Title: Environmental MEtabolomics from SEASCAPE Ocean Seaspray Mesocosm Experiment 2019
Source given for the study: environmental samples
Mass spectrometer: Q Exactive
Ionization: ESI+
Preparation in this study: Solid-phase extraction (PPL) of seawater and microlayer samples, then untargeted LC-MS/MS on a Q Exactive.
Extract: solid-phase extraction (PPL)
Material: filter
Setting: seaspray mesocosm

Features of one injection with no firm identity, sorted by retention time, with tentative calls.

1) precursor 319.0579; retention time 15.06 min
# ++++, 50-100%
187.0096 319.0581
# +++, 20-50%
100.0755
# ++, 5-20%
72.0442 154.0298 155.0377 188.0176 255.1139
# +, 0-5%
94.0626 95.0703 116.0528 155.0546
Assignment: C10H20N2NaO2S3+; most likely C10H20N2O2S3 as [M+Na]+. No structure assigned.
Possible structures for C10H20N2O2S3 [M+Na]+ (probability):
- CCN(CC)C(=O)SSSC(=O)N(CC)CC (in silico): 0.20
- other: 0.80
Fragment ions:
- 72.0442: C3H6NO+
- 100.0755: C5H10NO+
- 154.0298: C5H9NNaOS+
- 188.0176: C5H11NNaOS2+
- 255.1139: C10H20N2NaO2S+ (loss of S2)
- 319.0581: precursor

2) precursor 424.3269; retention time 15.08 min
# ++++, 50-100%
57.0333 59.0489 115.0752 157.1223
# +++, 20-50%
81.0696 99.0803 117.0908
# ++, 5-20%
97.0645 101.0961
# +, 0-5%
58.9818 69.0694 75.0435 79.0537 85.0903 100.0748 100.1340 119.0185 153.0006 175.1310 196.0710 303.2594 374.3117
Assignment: Tentatively C=CCOCC(C)OCC(C)OCC(C)OCC(C)OCC(C)OCC(C)O (C21H42O7, [M+NH4]+).
Possible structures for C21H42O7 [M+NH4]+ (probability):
- C=CCOCC(C)OCC(C)OCC(C)OCC(C)OCC(C)OCC(C)O: 0.62
- C=CCOC(C)COC(C)COC(C)COC(C)COC(C)COC(C)CO (in silico): 0.03
- other: 0.35
Fragment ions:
- 57.0333: C3H5O+
- 59.0489: C3H7O+
- 75.0435: C3H7O2+
- 81.0696: C6H9+
- 97.0645: C6H9O+
- 99.0803: C6H11O+
- 101.0961: C6H13O+
- 115.0752: C6H11O2+
- 117.0908: C6H13O2+
- 157.1223: C9H17O2+

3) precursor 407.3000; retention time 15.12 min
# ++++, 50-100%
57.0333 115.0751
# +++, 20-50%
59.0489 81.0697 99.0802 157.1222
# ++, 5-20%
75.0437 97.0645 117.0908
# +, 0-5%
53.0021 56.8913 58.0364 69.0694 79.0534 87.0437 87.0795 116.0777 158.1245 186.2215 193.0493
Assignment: Tentatively C=CCOCC(C)OCC(C)OCC(C)OCC(C)OCC(C)OCC(C)O (C21H42O7, [M+H]+). Likely class: Organooxygen compounds.
Possible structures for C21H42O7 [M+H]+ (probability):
- C=CCOCC(C)OCC(C)OCC(C)OCC(C)OCC(C)OCC(C)O: 0.55
- other: 0.45
Fragment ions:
- 57.0333: C3H5O+
- 59.0489: C3H7O+
- 69.0694: C5H9+
- 75.0437: C3H7O2+
- 81.0697: C6H9+
- 97.0645: C6H9O+
- 99.0802: C6H11O+
- 115.0751: C6H11O2+
- 117.0908: C6H13O2+
- 157.1222: C9H17O2+

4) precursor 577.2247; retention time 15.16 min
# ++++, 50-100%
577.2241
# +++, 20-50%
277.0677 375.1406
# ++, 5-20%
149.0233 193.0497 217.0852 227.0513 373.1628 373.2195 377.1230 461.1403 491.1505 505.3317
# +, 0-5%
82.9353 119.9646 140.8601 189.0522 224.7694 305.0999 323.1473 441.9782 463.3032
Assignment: C27H38NaO12+; most likely C27H38O12 as [M+Na]+. No structure assigned.
Fragment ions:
- 149.0233: C8H5O3+
- 189.0522: C9H10NaO3+
- 193.0497: C10H9O4+
- 217.0852: C13H13O3+
- 227.0513: C8H12NaO6+
- 277.0677: C12H14NaO6+
- 305.0999: C14H18NaO6+
- 373.1628: C19H26NaO6+
- 375.1406: C18H24NaO7+
- 377.1230: C19H21O8+
- 461.1403: C21H26NaO10+
- 491.1505: C22H28NaO11+ (loss of C5H10O)
- 577.2241: precursor

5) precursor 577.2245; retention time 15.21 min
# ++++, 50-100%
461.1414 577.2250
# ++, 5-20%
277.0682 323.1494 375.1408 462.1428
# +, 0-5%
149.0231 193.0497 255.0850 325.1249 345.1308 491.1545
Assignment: C27H38NaO12+; most likely C27H38O12 as [M+Na]+. No structure assigned.
Fragment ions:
- 193.0497: C10H9O4+
- 277.0682: C12H14NaO6+
- 323.1494: C17H23O6+
- 375.1408: C18H24NaO7+
- 461.1414: C21H26NaO10+
- 577.2250: precursor

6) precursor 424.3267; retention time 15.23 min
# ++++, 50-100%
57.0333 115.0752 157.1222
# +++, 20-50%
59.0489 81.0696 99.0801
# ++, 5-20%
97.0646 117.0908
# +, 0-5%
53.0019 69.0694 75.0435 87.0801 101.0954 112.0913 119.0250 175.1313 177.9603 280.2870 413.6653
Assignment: Tentatively C=CCOCC(C)OCC(C)OCC(C)OCC(C)OCC(C)OCC(C)O (C21H42O7, [M+NH4]+). Likely class: Organooxygen compounds.
Possible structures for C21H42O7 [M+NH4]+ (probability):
- C=CCOCC(C)OCC(C)OCC(C)OCC(C)OCC(C)OCC(C)O: 0.62
- C=CCOC(C)COC(C)COC(C)COC(C)COC(C)COC(C)CO (in silico): 0.03
- other: 0.35
Fragment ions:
- 57.0333: C3H5O+
- 59.0489: C3H7O+
- 69.0694: C5H9+
- 75.0435: C3H7O2+
- 81.0696: C6H9+
- 97.0646: C6H9O+
- 99.0801: C6H11O+
- 101.0954: C6H13O+
- 115.0752: C6H11O2+
- 117.0908: C6H13O2+
- 157.1222: C9H17O2+

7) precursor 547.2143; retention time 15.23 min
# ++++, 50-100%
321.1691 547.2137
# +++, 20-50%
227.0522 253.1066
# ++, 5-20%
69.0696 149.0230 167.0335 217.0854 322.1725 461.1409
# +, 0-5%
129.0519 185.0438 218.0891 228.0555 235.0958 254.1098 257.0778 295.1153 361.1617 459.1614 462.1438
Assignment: C26H36NaO11+; most likely C26H36O11 as [M+Na]+. No structure assigned.
Fragment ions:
- 69.0696: C5H9+
- 129.0519: C4H10NaO3+
- 149.0230: C8H5O3+
- 167.0335: C8H7O4+
- 217.0854: C13H13O3+
- 227.0522: C8H12NaO6+
- 235.0958: C13H15O4+
- 253.1066: C13H17O5+
- 257.0778: C13H14NaO4+
- 321.1691: C18H25O5+
- 459.1614: C22H28NaO9+ (loss of C4H8O2)
- 461.1409: C21H26NaO10+ (loss of C5H10O)
- 547.2137: precursor

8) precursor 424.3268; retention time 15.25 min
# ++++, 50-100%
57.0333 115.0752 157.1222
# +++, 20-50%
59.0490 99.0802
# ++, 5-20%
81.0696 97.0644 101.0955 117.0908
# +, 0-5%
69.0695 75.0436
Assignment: Tentatively C=CCOCC(C)OCC(C)OCC(C)OCC(C)OCC(C)OCC(C)O (C21H42O7, [M+NH4]+).
Possible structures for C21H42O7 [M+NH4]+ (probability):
- C=CCOCC(C)OCC(C)OCC(C)OCC(C)OCC(C)OCC(C)O: 0.62
- C=CCOC(C)COC(C)COC(C)COC(C)COC(C)COC(C)CO (in silico): 0.03
- other: 0.35
Fragment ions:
- 57.0333: C3H5O+
- 59.0490: C3H7O+
- 81.0696: C6H9+
- 97.0644: C6H9O+
- 99.0802: C6H11O+
- 101.0955: C6H13O+
- 115.0752: C6H11O2+
- 117.0908: C6H13O2+
- 157.1222: C9H17O2+

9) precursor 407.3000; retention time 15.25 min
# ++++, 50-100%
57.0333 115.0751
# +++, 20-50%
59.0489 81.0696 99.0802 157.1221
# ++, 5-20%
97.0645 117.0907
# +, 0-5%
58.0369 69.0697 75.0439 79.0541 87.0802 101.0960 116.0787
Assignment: Tentatively C=CCOCC(C)OCC(C)OCC(C)OCC(C)OCC(C)OCC(C)O (C21H42O7, [M+H]+).
Possible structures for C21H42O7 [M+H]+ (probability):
- C=CCOCC(C)OCC(C)OCC(C)OCC(C)OCC(C)OCC(C)O: 0.55
- other: 0.45
Fragment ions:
- 57.0333: C3H5O+
- 59.0489: C3H7O+
- 69.0697: C5H9+
- 75.0439: C3H7O2+
- 81.0696: C6H9+
- 97.0645: C6H9O+
- 99.0802: C6H11O+
- 115.0751: C6H11O2+
- 117.0907: C6H13O2+
- 157.1221: C9H17O2+

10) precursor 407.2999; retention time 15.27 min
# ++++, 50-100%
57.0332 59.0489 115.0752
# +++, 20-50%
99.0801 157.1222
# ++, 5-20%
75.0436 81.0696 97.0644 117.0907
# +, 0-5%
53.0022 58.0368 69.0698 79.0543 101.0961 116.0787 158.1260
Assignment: Tentatively C=CCOCC(C)OCC(C)OCC(C)OCC(C)OCC(C)OCC(C)O (C21H42O7, [M+H]+).
Possible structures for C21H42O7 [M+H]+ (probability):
- C=CCOCC(C)OCC(C)OCC(C)OCC(C)OCC(C)OCC(C)O: 0.55
- other: 0.45
Fragment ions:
- 57.0332: C3H5O+
- 59.0489: C3H7O+
- 69.0698: C5H9+
- 75.0436: C3H7O2+
- 81.0696: C6H9+
- 97.0644: C6H9O+
- 99.0801: C6H11O+
- 115.0752: C6H11O2+
- 117.0907: C6H13O2+
- 157.1222: C9H17O2+

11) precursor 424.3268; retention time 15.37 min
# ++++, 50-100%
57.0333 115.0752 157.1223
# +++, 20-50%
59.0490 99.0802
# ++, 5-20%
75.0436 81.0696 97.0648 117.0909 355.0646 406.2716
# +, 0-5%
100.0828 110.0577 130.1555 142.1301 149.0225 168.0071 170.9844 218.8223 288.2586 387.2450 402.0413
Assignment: Tentatively C=CCOCC(C)OCC(C)OCC(C)OCC(C)OCC(C)OCC(C)O (C21H42O7, [M+NH4]+). Likely class: Organooxygen compounds.
Possible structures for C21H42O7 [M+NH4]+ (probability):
- C=CCOCC(C)OCC(C)OCC(C)OCC(C)OCC(C)OCC(C)O: 0.62
- C=CCOC(C)COC(C)COC(C)COC(C)COC(C)COC(C)CO (in silico): 0.03
- other: 0.35
Fragment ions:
- 57.0333: C3H5O+
- 59.0490: C3H7O+
- 75.0436: C3H7O2+
- 81.0696: C6H9+
- 97.0648: C6H9O+
- 99.0802: C6H11O+
- 115.0752: C6H11O2+
- 117.0909: C6H13O2+
- 157.1223: C9H17O2+

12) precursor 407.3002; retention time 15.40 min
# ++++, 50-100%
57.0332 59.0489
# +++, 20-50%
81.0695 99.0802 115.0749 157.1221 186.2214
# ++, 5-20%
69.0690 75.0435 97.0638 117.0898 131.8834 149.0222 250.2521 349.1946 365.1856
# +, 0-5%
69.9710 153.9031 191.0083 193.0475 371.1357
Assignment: Tentatively C=CCOCC(C)OCC(C)OCC(C)OCC(C)OCC(C)OCC(C)O (C21H42O7, [M+H]+).
Possible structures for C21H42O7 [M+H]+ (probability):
- C=CCOCC(C)OCC(C)OCC(C)OCC(C)OCC(C)OCC(C)O: 0.54
- other: 0.46
Fragment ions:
- 57.0332: C3H5O+
- 59.0489: C3H7O+
- 69.0690: C5H9+
- 75.0435: C3H7O2+
- 81.0695: C6H9+
- 97.0638: C6H9O+
- 99.0802: C6H11O+
- 115.0749: C6H11O2+
- 157.1221: C9H17O2+

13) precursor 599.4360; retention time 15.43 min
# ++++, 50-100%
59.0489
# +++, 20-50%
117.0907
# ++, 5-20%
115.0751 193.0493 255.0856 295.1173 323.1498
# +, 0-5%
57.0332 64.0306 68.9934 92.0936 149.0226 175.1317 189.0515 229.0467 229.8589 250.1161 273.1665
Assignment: [M+H]+ of C30H62O11, probably PPG (10), CC(O)COC(C)COC(C)COC(C)COC(C)COC(C)COC(C)COC(C)COC(C)COC(C)CO.
Possible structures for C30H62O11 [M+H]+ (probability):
- PPG (10), CC(O)COC(C)COC(C)COC(C)COC(C)COC(C)COC(C)COC(C)COC(C)COC(C)CO: 0.70
- CC(O)COC(C)COC(C)COC(C)COC(C)COCC(C)OCC(C)OCC(C)OCC(C)OCC(C)O: 0.05
- other: 0.25
Fragment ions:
- 57.0332: C3H5O+
- 59.0489: C3H7O+
- 115.0751: C6H11O2+
- 117.0907: C6H13O2+
- 149.0226: C8H5O3+
- 193.0493: C10H9O4+
- 255.0856: C12H15O6+

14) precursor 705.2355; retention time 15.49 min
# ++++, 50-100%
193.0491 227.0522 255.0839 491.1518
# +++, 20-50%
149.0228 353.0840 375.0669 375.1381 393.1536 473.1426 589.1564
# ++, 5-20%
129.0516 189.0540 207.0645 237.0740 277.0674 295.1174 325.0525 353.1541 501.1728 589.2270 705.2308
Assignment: C32H42NaO16+; most likely C32H42O16 as [M+Na]+. No structure assigned.
Fragment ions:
- 129.0516: C4H10NaO3+
- 149.0228: C8H5O3+
- 189.0540: C11H9O3+
- 193.0491: C10H9O4+
- 207.0645: C11H11O4+
- 227.0522: C8H12NaO6+
- 237.0740: C10H14NaO5+
- 255.0839: C10H16NaO6+
- 277.0674: C12H14NaO6+
- 295.1174: C15H19O6+
- 325.0525: C12H14NaO9+
- 353.0840: C14H18NaO9+
- 353.1541: C25H21O2+
- 375.1381: C27H19O2+
- 393.1536: C20H25O8+
- 491.1518: C22H28NaO11+
- 501.1728: C24H30NaO10+
- 589.2270: C30H37O12+
- 705.2308: precursor

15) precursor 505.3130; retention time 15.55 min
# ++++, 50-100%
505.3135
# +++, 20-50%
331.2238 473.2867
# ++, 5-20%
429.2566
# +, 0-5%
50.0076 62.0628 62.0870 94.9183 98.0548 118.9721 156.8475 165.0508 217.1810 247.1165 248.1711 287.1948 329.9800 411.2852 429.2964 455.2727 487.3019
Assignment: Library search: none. No confident formula. Mass differences fit CH4O to 473.2867.

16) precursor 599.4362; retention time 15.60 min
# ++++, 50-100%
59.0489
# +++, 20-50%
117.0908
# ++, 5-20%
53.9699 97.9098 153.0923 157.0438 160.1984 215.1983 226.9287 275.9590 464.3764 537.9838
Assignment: [M+H]+ of C30H62O11, probably PPG (10), CC(O)COC(C)COC(C)COC(C)COC(C)COC(C)COC(C)COC(C)COC(C)COC(C)CO.
Possible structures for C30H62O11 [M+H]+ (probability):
- PPG (10), CC(O)COC(C)COC(C)COC(C)COC(C)COC(C)COC(C)COC(C)COC(C)COC(C)CO: 0.81
- other: 0.19
Fragment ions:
- 59.0489: C3H7O+
- 117.0908: C6H13O2+

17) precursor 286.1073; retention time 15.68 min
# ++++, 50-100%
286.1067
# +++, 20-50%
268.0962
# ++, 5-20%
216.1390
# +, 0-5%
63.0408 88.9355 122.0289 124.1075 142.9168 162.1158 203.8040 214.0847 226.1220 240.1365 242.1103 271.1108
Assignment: C16H16NO4+; most likely C16H15NO4 as [M+H]+. No structure assigned. This scan alone may not settle the call.
Possible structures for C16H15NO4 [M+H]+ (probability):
- Coumarin 343, O=C(O)c1cc2cc3c4c(c2oc1=O)CCCN4CCC3: 0.47
- other: 0.53
Fragment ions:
- 268.0962: C16H14NO3+ (loss of H2O)
- 286.1067: precursor

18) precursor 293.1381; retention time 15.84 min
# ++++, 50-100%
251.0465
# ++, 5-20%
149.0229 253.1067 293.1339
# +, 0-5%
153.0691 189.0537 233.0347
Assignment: Ion formula probably C16H21O5+. This scan alone may not settle the call. Much of the strong signal is not assigned to this ion.

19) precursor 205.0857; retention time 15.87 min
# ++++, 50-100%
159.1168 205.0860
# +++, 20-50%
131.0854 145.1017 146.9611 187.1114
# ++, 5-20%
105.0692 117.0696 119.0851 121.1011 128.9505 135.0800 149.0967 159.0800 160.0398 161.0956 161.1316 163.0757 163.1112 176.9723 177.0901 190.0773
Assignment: Ion formula probably C12H13O3+.

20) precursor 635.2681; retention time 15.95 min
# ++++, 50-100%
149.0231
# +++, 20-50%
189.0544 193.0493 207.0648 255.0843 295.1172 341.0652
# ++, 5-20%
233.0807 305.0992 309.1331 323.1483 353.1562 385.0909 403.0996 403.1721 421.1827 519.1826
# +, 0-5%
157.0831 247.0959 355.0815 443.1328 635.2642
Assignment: C32H43O13+; most likely C32H42O13 as [M+H]+. No structure assigned. Another ion of the same compound would help confirm this.
Fragment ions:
- 149.0231: C8H5O3+
- 189.0544: C11H9O3+
- 193.0493: C10H9O4+
- 207.0648: C11H11O4+
- 233.0807: C13H13O4+
- 247.0959: C14H15O4+
- 295.1172: C15H19O6+
- 309.1331: C16H21O6+
- 323.1483: C17H23O6+
- 341.0652: C18H13O7+
- 355.0815: C19H15O7+
- 385.0909: C20H17O8+
- 443.1328: C23H23O9+
- 635.2642: precursor

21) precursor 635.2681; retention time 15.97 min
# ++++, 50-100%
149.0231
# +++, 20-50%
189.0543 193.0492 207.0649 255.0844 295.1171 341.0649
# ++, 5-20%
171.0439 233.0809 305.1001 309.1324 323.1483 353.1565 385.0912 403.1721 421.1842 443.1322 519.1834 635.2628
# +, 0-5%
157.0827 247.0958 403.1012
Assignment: C32H43O13+; most likely C32H42O13 as [M+H]+. No structure assigned. Another ion of the same compound would help confirm this.
Fragment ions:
- 149.0231: C8H5O3+
- 171.0439: C11H7O2+
- 189.0543: C11H9O3+
- 193.0492: C10H9O4+
- 207.0649: C11H11O4+
- 233.0809: C13H13O4+
- 247.0958: C14H15O4+
- 295.1171: C15H19O6+
- 309.1324: C16H21O6+
- 323.1483: C17H23O6+
- 341.0649: C18H13O7+
- 385.0912: C20H17O8+
- 403.1012: C20H19O9+
- 421.1842: C22H29O8+
- 443.1322: C23H23O9+
- 635.2628: precursor

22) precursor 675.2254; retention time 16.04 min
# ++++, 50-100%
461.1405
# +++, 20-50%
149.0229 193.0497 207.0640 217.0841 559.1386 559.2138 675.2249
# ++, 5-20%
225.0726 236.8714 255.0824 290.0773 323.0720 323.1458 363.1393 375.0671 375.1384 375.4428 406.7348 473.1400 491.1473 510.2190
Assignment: C31H40NaO15+; most likely C31H40O15 as [M+Na]+. No structure assigned.
Fragment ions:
- 149.0229: C8H5O3+
- 193.0497: C10H9O4+
- 207.0640: C11H11O4+
- 217.0841: C11H14NaO3+
- 225.0726: C9H14NaO5+
- 323.1458: C15H24NaO6+
- 375.0671: C16H16NaO9+
- 461.1405: C21H26NaO10+
- 473.1400: C22H26NaO10+
- 559.2138: C27H36NaO11+
- 675.2249: precursor
